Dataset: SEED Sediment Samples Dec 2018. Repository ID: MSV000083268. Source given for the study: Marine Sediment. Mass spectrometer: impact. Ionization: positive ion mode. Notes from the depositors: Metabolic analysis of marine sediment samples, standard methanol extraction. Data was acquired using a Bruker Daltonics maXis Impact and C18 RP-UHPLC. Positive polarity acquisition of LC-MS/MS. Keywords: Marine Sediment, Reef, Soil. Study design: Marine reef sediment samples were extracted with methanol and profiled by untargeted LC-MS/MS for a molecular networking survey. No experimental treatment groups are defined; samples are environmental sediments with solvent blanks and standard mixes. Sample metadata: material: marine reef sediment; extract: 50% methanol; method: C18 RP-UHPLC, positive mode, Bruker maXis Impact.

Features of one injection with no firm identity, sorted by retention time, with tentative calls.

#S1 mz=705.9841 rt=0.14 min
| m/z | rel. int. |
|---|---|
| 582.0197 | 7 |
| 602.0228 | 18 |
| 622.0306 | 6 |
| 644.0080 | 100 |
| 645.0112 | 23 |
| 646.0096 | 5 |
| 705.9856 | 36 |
No confident formula. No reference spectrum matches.

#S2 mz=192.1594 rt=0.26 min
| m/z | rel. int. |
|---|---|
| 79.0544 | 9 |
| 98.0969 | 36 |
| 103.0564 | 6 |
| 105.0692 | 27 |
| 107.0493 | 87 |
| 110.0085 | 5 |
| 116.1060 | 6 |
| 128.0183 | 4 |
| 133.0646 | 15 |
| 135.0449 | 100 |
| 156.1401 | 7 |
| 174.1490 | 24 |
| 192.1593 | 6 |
Ion formula probably C9H22NO3+. Some main peaks are unassigned, so the spectrum may be mixed.

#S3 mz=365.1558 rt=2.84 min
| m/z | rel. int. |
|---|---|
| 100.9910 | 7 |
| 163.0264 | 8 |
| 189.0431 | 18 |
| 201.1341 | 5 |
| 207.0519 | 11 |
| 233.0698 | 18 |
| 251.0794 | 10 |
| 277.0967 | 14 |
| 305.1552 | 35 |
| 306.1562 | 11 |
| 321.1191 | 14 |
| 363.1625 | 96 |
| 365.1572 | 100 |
Ion formula probably C14H30KO8+. Another ion of the same compound would help confirm this. Some main peaks are unassigned, so the spectrum may be mixed.

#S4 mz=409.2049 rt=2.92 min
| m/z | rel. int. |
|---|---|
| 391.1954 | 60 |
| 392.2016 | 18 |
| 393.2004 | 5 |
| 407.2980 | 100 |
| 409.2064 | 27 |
Ion formula probably C23H29N4OS+. A better scan would help confirm this.

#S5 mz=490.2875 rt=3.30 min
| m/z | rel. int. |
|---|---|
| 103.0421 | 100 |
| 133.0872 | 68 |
Ion formula C20H44NO12+; adduct and structure open. A better scan would help confirm this.

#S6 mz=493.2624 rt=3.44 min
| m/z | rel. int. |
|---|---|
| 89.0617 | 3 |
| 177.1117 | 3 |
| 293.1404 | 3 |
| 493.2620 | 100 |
Ion formula C21H42NaO11+; adduct and structure open. Another ion of the same compound would help confirm this.

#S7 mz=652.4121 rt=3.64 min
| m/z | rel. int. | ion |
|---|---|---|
| 89.0593 | 75 | C4H9O2+ (piece *CCOCCO) |
| 133.0860 | 100 | C6H13O3+ (piece *CCOCCOCCO) |
| 177.1108 | 31 |  |
| 221.1398 | 20 | C13H19NO2+• |
| 581.3118 | 12 |  |
| 635.3799 | 47 |  |
| 636.3914 | 11 |  |
Likely HO-PEG14-OH, OCCOCCOCCOCCOCCOCCOCCOCCOCCOCCOCCOCCOCCOCCO (C28H58O15, [M+NH4]+).
Ranked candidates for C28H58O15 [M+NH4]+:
- HO-PEG14-OH, OCCOCCOCCOCCOCCOCCOCCOCCOCCOCCOCCOCCOCCOCCO (84%)
- other (16%)

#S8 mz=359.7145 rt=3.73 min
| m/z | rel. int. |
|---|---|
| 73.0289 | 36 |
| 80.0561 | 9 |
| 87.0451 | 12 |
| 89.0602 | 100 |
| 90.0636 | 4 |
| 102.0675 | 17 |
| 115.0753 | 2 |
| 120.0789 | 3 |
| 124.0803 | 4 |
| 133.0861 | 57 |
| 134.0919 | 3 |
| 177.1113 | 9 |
Small ions: 133.0861 C6H13O3+, 73.0289 C3H5O2+. Possible markers: 133.0861 (polyethylene glycol unit). No confident formula. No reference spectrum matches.

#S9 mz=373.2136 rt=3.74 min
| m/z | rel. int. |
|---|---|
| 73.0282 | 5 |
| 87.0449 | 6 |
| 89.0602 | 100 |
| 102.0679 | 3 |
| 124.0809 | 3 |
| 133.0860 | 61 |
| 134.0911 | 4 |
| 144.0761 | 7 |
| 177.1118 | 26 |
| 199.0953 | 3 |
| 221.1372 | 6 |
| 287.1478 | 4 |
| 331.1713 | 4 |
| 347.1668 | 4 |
Reads as magnesium adduct ion (MgC17H35NO4S+).

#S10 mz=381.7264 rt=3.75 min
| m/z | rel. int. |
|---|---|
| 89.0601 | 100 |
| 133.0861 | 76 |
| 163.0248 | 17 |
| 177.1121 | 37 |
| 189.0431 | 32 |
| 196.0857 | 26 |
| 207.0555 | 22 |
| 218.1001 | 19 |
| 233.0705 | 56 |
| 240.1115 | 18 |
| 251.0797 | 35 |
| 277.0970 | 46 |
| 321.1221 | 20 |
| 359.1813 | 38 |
Small ions: 133.0861 C6H13O3+, 89.0601 C4H9O2+. Possible markers: 133.0861 (polyethylene glycol unit), 89.0601 (polyethylene glycol unit). No confident formula. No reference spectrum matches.

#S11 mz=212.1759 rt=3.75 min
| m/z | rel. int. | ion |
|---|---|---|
| 67.0545 | 2 |  |
| 70.0659 | 3 |  |
| 81.0703 | 2 |  |
| 93.0711 | 3 |  |
| 96.0813 | 4 |  |
| 109.1009 | 8 | C8H13+ |
| 110.0965 | 4 |  |
| 114.1281 | 4 | C7H16N+ (C4H6N2O lost) |
| 126.1282 | 7 | C8H16N+ (C3H6N2O lost) |
| 152.1437 | 100 | C10H18N+ (CH4N2O lost) |
| 153.1461 | 7 |  |
| 170.1538 | 36 | C10H20NO+ (CH2N2 lost) |
| 171.1566 | 3 |  |
| 212.1764 | 35 | precursor |
Ion C11H22N3O+, likely [M+H]+ of C11H21N3O; structure open.
Ranked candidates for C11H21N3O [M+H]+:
- 6-epi-monanchorin, CCCCCC1OC2CCC1NC(=N)N2 (41%)
- 5-pentyl-9-oxa-2,4-diazabicyclo[4.2.1]non-2-en-3-amine, CCCCCC1N=C(N)NC2CCC1O2 (13%)
- other (46%)

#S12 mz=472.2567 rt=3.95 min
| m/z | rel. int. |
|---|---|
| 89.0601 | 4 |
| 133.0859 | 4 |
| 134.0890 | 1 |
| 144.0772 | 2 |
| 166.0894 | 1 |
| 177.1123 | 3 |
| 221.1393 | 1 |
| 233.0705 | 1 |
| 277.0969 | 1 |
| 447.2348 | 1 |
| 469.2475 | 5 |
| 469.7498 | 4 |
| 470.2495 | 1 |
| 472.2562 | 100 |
Small ions: 133.0859 C6H13O3+, 89.0601 C4H9O2+. Possible markers: 133.0859 (polyethylene glycol unit), 89.0601 (polyethylene glycol unit). No confident formula. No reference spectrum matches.

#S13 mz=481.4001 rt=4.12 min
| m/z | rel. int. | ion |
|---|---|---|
| 81.0709 | 1 |  |
| 84.0822 | 2 |  |
| 95.0860 | 1 |  |
| 123.1169 | 15 | C9H15+ |
| 124.1193 | 1 |  |
| 140.1435 | 48 | C9H18N+ |
| 141.1472 | 6 |  |
| 233.0684 | 1 |  |
| 342.2645 | 24 | C19H36NO4+ |
| 343.2681 | 7 |  |
| 481.3998 | 100 | precursor |
[M+H]+ of C28H52N2O4; best candidate, uncertain: Bis(2,2,6,6-tetramethyl-4-piperidyl)sebacate, CC1(C)CC(OC(=O)CCCCCCCCC(=O)OC2CC(C)(C)NC(C)(C)C2)CC(C)(C)N1.
Ranked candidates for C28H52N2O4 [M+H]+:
- Bis(2,2,6,6-tetramethyl-4-piperidyl)sebacate, CC1(C)CC(OC(=O)CCCCCCCCC(=O)OC2CC(C)(C)NC(C)(C)C2)CC(C)(C)N1 (66%)
- CCCCCCCC(C(=O)OC1CC(C)(C)NC(C)(C)C1)C(=O)OC1CC(C)(C)NC(C)(C)C1 (4%)
- other (30%)

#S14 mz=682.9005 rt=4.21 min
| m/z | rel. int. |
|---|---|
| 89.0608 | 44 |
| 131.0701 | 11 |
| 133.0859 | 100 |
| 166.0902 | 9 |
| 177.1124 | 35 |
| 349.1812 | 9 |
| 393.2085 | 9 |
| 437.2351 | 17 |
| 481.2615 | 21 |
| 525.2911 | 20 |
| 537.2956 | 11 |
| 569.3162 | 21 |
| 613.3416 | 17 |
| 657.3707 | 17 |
Small ions: 133.0859 C6H13O3+, 131.0701 C6H11O3+. Possible markers: 133.0859 (polyethylene glycol unit). No confident formula. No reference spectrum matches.

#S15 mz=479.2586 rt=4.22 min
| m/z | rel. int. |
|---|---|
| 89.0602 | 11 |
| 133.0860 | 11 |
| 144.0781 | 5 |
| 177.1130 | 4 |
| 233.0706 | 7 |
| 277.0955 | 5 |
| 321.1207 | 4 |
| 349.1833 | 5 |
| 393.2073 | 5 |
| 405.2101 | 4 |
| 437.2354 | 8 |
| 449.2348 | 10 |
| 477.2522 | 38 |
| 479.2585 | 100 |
Small ions: 133.0860 C6H13O3+, 89.0602 C4H9O2+. Possible markers: 133.0860 (polyethylene glycol unit), 89.0602 (polyethylene glycol unit). No confident formula. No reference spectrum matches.

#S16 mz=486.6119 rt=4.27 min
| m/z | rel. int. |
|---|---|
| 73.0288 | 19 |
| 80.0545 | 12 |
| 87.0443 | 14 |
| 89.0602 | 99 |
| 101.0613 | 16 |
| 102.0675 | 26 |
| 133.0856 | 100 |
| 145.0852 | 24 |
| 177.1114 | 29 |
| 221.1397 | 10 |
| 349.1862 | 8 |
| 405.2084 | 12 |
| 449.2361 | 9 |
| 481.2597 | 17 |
Small ions: 133.0856 C6H13O3+, 89.0602 C4H9O2+, 87.0443 C4H7O2+, 73.0288 C3H5O2+. Possible markers: 133.0856 (polyethylene glycol unit), 89.0602 (polyethylene glycol unit). No confident formula. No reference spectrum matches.

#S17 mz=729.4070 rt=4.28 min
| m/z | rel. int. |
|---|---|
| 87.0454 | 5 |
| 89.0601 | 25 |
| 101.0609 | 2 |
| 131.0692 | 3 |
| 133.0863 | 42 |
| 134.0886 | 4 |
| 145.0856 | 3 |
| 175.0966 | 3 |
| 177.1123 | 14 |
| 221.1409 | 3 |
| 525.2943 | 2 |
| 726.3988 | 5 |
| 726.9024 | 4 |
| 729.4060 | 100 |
Small ions: 145.0856 C7H13O3+, 133.0863 C6H13O3+, 89.0601 C4H9O2+. Possible markers: 133.0863 (polyethylene glycol unit), 89.0601 (polyethylene glycol unit). No confident formula. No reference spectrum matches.

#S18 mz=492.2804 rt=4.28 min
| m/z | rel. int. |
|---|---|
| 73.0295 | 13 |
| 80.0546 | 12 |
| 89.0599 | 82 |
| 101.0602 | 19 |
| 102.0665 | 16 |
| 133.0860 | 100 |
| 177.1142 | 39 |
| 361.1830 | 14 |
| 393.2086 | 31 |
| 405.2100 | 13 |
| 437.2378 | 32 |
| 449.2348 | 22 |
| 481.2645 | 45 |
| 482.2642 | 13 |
Small ions: 133.0860 C6H13O3+, 101.0602 C5H9O2+, 89.0599 C4H9O2+. Possible markers: 133.0860 (polyethylene glycol unit), 89.0599 (polyethylene glycol unit). No confident formula. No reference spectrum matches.

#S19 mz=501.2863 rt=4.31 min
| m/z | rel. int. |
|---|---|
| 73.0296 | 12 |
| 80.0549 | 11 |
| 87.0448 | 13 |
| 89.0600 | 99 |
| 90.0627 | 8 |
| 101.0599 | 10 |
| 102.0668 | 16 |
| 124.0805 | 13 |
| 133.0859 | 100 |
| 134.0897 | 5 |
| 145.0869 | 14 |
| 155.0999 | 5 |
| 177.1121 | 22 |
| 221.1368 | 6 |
Small ions: 133.0859 C6H13O3+, 101.0599 C5H9O2+, 89.0600 C4H9O2+. Possible markers: 133.0859 (polyethylene glycol unit), 89.0600 (polyethylene glycol unit). No confident formula. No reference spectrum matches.

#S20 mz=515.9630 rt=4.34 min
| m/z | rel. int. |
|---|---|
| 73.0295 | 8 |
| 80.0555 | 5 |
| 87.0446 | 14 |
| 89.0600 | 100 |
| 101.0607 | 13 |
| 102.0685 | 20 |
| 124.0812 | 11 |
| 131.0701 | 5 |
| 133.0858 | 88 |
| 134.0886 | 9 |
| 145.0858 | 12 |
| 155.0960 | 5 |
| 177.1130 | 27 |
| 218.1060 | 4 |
Small ions: 145.0858 C7H13O3+, 133.0858 C6H13O3+, 131.0701 C6H11O3+, 89.0600 C4H9O2+. Possible markers: 133.0858 (polyethylene glycol unit), 89.0600 (polyethylene glycol unit). No confident formula. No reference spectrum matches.

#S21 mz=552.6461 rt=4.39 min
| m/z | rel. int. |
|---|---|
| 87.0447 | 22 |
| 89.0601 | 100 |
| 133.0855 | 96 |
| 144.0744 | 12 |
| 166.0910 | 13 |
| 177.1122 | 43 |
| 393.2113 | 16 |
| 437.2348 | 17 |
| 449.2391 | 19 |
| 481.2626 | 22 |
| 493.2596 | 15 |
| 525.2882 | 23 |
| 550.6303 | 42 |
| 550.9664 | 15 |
Small ions: 133.0855 C6H13O3+, 89.0601 C4H9O2+. Possible markers: 133.0855 (polyethylene glycol unit), 89.0601 (polyethylene glycol unit). No confident formula. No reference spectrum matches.

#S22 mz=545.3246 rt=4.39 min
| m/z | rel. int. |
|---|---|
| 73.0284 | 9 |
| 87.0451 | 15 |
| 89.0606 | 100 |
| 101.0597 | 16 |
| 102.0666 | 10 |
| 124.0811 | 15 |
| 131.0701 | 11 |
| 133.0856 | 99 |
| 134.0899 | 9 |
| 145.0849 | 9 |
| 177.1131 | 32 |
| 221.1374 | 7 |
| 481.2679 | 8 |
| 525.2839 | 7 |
Small ions: 133.0856 C6H13O3+, 131.0701 C6H11O3+, 101.0597 C5H9O2+, 73.0284 C3H5O2+. Possible markers: 133.0856 (polyethylene glycol unit). No confident formula. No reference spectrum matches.

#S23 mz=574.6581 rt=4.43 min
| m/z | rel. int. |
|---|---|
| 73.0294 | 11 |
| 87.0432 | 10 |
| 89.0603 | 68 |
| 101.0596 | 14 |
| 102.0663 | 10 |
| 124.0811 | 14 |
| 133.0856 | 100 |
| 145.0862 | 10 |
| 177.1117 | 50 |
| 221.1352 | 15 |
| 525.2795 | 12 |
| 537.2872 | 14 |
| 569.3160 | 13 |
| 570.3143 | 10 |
Small ions: 145.0862 C7H13O3+, 133.0856 C6H13O3+, 102.0663 C3H8N3O+, 101.0596 C5H9O2+. Possible markers: 133.0856 (polyethylene glycol unit). No confident formula. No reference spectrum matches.

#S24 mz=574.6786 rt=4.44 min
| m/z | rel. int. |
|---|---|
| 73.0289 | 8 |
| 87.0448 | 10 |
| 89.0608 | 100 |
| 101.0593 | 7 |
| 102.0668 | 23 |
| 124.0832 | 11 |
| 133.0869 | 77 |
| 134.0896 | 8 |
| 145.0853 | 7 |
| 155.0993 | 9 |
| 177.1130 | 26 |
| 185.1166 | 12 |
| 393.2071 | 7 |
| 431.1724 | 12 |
Small ions: 145.0853 C7H13O3+, 101.0593 C5H9O2+, 73.0289 C3H5O2+. No confident formula. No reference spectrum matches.

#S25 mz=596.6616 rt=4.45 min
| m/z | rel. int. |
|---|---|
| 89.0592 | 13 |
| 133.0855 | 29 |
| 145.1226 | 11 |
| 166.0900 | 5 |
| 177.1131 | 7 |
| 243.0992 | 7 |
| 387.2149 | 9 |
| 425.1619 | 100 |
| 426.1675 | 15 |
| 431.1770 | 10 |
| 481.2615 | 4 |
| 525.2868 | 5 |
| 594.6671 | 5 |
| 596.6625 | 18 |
Small ions: 145.1226 C8H17O2+, 133.0855 C6H13O3+, 89.0592 C4H9O2+. Possible markers: 133.0855 (polyethylene glycol unit). No confident formula. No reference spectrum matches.

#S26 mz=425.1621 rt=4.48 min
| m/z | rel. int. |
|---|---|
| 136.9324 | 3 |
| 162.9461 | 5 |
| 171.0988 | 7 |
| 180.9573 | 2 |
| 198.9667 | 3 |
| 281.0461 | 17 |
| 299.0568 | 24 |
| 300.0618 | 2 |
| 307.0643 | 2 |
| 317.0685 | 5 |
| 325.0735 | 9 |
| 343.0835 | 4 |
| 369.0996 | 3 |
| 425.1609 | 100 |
Reads as metal adduct ion.

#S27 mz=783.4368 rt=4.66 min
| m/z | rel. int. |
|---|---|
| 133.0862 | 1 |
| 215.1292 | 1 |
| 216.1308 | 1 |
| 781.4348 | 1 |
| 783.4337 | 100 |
Ion formula probably C35H68NaO17+. Another ion of the same compound would help confirm this.

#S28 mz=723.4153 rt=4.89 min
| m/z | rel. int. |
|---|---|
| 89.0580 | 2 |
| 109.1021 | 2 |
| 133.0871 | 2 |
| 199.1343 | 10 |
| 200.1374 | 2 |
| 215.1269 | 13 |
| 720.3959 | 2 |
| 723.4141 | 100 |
Ion formula probably C35H63O15+. A better scan would help confirm this.

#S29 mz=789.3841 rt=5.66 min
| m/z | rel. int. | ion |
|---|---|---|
| 175.0345 | 1 | C5H7N2O5+ |
| 401.2219 | 2 | C26H29N2O2+ |
| 602.3602 | 1 |  |
| 767.4089 | 1 |  |
| 786.3694 | 1 |  |
| 787.4460 | 1 |  |
| 789.3836 | 100 | precursor |
Ion C44H54N4NaO8+, likely [M+Na]+ of C44H54N4O8; structure open. Another ion of the same compound would help confirm this.
